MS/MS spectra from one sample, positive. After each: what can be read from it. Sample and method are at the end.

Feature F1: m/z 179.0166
(100.0745, 13)|(101.0034, 100) (C2H6NaOS+)|(102.0078, 3)|(119.0531, 13)|(129.0043, 8)|(149.0183, 6)|(152.9692, 8)|(160.0627, 6)|(163.1320, 5)|(167.0349, 4)|(173.0228, 6)
ID: Tentative composition C4H12NaO2S2+. This scan alone may not settle the call. Observed at 164 s.

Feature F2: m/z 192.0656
(96.9276, 6)|(114.0552, 5)|(118.0607, 8)|(133.0639, 5)|(135.0450, 11) (C8H7O2+)|(146.0222, 4)|(146.0606, 91) (C9H8NO+)|(147.0614, 9)|(156.9170, 5)|(162.0100, 7)|(162.0540, 9)|(166.9860, 4)|(167.9653, 4)|(169.9613, 5)|(176.0684, 6)|(177.0505, 4)|(185.9983, 5)|(192.0658, 100) (precursor)
ID: Ion C10H10NO3+, likely [M+H]+ of C10H9NO3; structure open. Observed at 114 s.

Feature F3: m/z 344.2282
(84.0854, 7)|(86.0968, 9)|(89.0599, 24) (C4H9O2+)|(115.0705, 4)|(130.0950, 4)|(133.0861, 31) (C6H13O3+)|(177.1122, 12) (C8H17O4+)|(183.0909, 4)|(193.9923, 4)|(213.1606, 5)|(242.1706, 6)|(250.0976, 4)|(283.2713, 6)|(285.1726, 4)|(301.0770, 4)|(326.9326, 6)|(327.2009, 100) (C14H31O8+)|(328.1977, 8) (C13H30NO8+)
ID: [M+NH4]+ of C14H30O8; best candidate, uncertain: heptaethylene glycol, OCCOCCOCCOCCOCCOCCOCCO. Observed at 116 s.
Candidates for C14H30O8 [M+NH4]+, with the chance of each: heptaethylene glycol, OCCOCCOCCOCCOCCOCCOCCO 0.56; other 0.44

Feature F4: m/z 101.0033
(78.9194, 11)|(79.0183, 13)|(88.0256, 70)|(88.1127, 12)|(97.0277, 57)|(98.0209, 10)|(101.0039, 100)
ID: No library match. No formula scored well. Observed at 112 s.

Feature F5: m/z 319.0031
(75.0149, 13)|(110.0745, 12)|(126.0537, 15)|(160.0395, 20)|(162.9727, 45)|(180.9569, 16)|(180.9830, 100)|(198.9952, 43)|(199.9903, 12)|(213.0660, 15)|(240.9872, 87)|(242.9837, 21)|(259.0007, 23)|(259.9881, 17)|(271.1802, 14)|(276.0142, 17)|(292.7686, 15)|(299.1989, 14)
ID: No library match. No formula scored well. Observed at 146 s.

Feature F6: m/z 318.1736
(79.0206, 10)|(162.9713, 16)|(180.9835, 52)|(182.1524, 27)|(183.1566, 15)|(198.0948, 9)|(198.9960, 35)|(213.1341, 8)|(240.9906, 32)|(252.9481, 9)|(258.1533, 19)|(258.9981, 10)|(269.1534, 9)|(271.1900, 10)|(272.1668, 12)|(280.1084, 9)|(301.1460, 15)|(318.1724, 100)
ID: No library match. No formula scored well. Mass differences fit C2H4O2 to 258.1533. Observed at 164 s.

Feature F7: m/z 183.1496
(100.0746, 5)|(113.9636, 9)|(119.9636, 5)|(123.9892, 8)|(131.0331, 6)|(140.9951, 9)|(150.9542, 6)|(155.1145, 8)|(156.0948, 5)|(156.1392, 86) (C9H18NO+)|(156.9837, 5)|(157.1391, 9)|(158.0805, 5)|(159.9689, 11)|(161.0995, 5)|(163.1197, 7)|(170.0489, 6)|(183.1496, 100) (precursor)
ID: Ion C10H19N2O+, likely [M+H]+ of C10H18N2O; structure open. This scan alone may not settle the call. Observed at 152 s.

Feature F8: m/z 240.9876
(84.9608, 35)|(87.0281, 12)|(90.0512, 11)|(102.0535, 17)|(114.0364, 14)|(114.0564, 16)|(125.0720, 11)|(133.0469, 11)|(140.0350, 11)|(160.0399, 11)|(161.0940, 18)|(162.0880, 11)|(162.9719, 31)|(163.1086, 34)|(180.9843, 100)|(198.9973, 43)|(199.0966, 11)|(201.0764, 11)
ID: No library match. No formula scored well. Observed at 134 s.

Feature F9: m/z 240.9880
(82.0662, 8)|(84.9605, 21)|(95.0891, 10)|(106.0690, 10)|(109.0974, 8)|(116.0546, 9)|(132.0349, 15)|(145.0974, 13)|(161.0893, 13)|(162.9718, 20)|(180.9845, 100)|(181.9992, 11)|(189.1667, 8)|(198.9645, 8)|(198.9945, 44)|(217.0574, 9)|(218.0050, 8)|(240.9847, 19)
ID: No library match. No formula scored well. Observed at 132 s.

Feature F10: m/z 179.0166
(91.0531, 8)|(101.0034, 100) (C2H6NaOS+)|(132.1012, 9)|(134.9577, 5)|(137.9628, 6)|(140.0085, 9)|(140.1849, 4)|(146.0143, 13)|(147.0361, 5)|(150.0145, 7)|(152.9619, 9)
ID: Tentative composition C4H12NaO2S2+. This scan alone may not settle the call. Observed at 161 s.

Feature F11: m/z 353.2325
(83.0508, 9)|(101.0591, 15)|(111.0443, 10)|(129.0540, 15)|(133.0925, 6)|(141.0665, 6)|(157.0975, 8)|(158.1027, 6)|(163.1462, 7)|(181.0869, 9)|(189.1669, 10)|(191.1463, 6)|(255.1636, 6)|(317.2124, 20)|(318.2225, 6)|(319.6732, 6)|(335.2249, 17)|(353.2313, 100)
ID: Composition C20H33O5+; not identified further. Observed at 156 s.

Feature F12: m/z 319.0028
(137.0469, 18)|(143.0838, 12)|(150.0279, 13)|(160.9993, 17)|(162.9733, 39)|(180.9835, 100)|(181.0130, 12)|(197.0145, 21) (C9H6N2NaS+)|(198.9918, 38)|(215.0140, 14)|(218.0390, 15)|(225.1291, 14)|(240.9805, 31)|(241.9742, 18)|(257.0366, 14)|(257.2539, 16)|(259.0023, 33)|(275.0317, 20) (C9H9N4NaO3P+)
ID: Tentative composition C10H9N4NaO3PS+. Observed at 142 s.

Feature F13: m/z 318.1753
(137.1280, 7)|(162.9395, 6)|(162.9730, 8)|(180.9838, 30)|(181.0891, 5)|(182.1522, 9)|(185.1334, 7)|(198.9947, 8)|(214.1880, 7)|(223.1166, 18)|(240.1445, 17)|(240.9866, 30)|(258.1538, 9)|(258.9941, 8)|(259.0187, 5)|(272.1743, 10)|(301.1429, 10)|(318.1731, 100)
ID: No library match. No formula scored well. Mass differences fit C2H4O2 to 258.1538. Observed at 162 s.

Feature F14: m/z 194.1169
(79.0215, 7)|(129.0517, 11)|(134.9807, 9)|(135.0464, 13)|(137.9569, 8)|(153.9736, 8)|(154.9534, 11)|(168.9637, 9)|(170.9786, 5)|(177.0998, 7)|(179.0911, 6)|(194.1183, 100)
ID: Tentative composition C11H16NO2+. This scan alone may not settle the call. Observed at 162 s.

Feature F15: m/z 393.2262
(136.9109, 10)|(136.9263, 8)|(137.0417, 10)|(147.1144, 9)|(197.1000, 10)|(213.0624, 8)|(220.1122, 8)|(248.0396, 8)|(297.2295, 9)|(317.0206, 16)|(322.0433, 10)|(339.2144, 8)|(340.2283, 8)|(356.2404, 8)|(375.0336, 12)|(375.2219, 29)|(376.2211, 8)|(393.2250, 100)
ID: Tentative composition C20H34NaO6+. This scan alone may not settle the call. Observed at 156 s.

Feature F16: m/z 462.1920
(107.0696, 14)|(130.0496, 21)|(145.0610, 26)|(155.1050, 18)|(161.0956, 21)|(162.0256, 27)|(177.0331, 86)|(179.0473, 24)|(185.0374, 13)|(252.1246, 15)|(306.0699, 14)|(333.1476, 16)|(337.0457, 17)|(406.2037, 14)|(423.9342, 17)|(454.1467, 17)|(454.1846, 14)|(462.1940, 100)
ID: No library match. No formula scored well. Low-mass fragments fit 145.0610 C5H9N2O3+, 130.0496 C5H8NO3+, 107.0696 C4H11O3+. Observed at 141 s.

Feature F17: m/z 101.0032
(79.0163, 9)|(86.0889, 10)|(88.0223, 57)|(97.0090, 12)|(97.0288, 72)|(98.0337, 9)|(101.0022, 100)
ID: Tentative composition C2H6NaOS+. Possibly formed in the source. Much of the strong signal is not assigned to this ion. Observed at 113 s.

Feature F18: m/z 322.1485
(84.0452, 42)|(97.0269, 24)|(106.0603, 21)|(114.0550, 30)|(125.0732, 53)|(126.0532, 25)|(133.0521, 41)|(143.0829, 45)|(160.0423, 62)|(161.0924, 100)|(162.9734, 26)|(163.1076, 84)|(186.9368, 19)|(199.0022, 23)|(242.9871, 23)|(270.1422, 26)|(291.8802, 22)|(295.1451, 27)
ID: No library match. No formula scored well. Low-mass fragments fit 163.1076 C6H15N2O3+, 161.0924 C6H13N2O3+, 114.0550 C5H8NO2+, 84.0452 C4H6NO+. Observed at 121 s.

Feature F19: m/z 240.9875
(84.9644, 11)|(107.0478, 6)|(108.0471, 7)|(110.0582, 6)|(114.0533, 7)|(115.0532, 8)|(123.0488, 8)|(125.0074, 7)|(138.0126, 8)|(162.9732, 23)|(163.1039, 8)|(163.9776, 9)|(180.9845, 100) (C5H3FN2NaOS+)|(181.1094, 7)|(181.9960, 18) (C7H6N2S2+•)|(198.9965, 62)|(200.9934, 10)|(219.0846, 7)
ID: Tentative composition C7H7FN2NaOS2+. Observed at 163 s.

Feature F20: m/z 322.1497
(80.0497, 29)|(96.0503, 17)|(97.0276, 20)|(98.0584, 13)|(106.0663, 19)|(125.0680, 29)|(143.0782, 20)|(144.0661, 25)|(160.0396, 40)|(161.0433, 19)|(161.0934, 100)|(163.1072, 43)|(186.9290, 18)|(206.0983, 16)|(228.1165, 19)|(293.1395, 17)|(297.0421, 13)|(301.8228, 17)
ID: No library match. No formula scored well. Low-mass fragments fit 163.1072 C6H15N2O3+, 144.0661 C6H10NO3+, 80.0497 C5H6N+. Observed at 117 s.

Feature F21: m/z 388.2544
(89.0602, 30) (C4H9O2+)|(129.1045, 10)|(133.0869, 11) (C6H13O3+)|(136.9752, 12)|(146.0656, 11)|(154.9806, 8)|(160.0435, 8)|(161.0896, 7)|(208.0968, 8) (C11H14NO3+)|(248.9696, 11)|(284.2012, 9)|(304.6883, 7)|(308.9745, 11)|(326.9860, 17)|(371.1871, 9)|(371.2278, 100) (C16H35O9+)|(372.2322, 13)|(388.2551, 40) (precursor)
ID: Tentative composition C16H38NO9+. The call may need more than this one scan. Observed at 120 s.
Candidates for C16H34O9 [M+NH4]+, with the chance of each: Octaethylene glycol, OCCOCCOCCOCCOCCOCCOCCOCCO 0.24; other 0.76

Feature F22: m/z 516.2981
(126.0218, 25) (C2H8NO3S+)|(129.0727, 9) (C7H13S+)|(133.1023, 10) (C10H13+)|(147.1185, 9)|(183.1177, 11) (C14H15+)|(208.0627, 7)|(301.1402, 7)|(319.2426, 7) (C24H31+)|(337.2507, 11)|(338.2534, 7)|(355.2527, 8)|(462.2639, 37)|(463.2761, 12) (C26H41NO4S+•)|(480.2770, 100) (C26H42NO5S+)|(481.2820, 32)|(498.2877, 21) (C26H44NO6S+)|(499.2832, 10)|(516.2939, 15) (precursor)
ID: Ion C26H46NO7S+, likely [M+H]+ of C26H45NO7S; structure open. Observed at 148 s.
Candidates for C26H45NO7S [M+H]+, with the chance of each: taurohyocholic acid, CC(CCC(=O)NCCS(=O)(=O)O)C1CCC2C3C(O)C(O)C4CC(O)CCC4(C)C3CCC12C 0.23; CC(CCC(=O)NCCS(=O)(=O)O)C1CCC2C3(O)CCC4CC(O)CCC4(C)C3CC(O)C12C 0.09; CC1CC(O)CC2CC(O)C3C(CC(O)C4(C)C(C(C)CCC(=O)NCCS(=O)(=O)O)CCC34)C12 0.06; CC(CCC(=O)NCCS(=O)(=O)O)C1CCC2C3C(O)CC4CC(O)CCC4(C)C3(O)CCC12C 0.03; other 0.59

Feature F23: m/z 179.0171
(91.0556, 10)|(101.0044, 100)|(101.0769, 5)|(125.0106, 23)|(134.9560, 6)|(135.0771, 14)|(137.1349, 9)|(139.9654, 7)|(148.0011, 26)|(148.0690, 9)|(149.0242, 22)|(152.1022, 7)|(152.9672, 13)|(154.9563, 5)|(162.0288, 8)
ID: Tentative composition C4H12NaO2S2+. This scan alone may not settle the call. Observed at 158 s.

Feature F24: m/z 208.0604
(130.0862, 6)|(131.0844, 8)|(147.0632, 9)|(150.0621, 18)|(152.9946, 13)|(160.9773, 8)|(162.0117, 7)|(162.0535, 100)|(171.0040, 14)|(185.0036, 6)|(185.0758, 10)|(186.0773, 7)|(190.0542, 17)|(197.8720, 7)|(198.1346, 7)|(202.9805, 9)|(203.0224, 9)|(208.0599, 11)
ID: Composition C10H10NO4+; not identified further. This scan alone may not settle the call. Observed at 116 s.

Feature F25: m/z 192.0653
(102.0528, 7)|(109.0651, 6) (C7H9O+)|(117.0524, 9)|(128.0496, 18) (C9H6N+)|(130.9991, 4)|(133.1016, 7)|(135.0436, 6) (C8H7O2+)|(146.0598, 100) (C9H8NO+)|(147.0646, 4)|(150.0175, 6)|(150.0924, 5)|(151.0121, 5)|(152.9479, 4)|(167.9798, 8)|(174.0520, 35)|(181.0448, 7)|(184.0927, 11)
ID: Ion C10H10NO3+, likely [M+H]+ of C10H9NO3; structure open. This scan alone may not settle the call. Observed at 126 s.

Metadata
Species: Mus musculus
Acquired on: maXis
Health: autism spectrum disorder model
Data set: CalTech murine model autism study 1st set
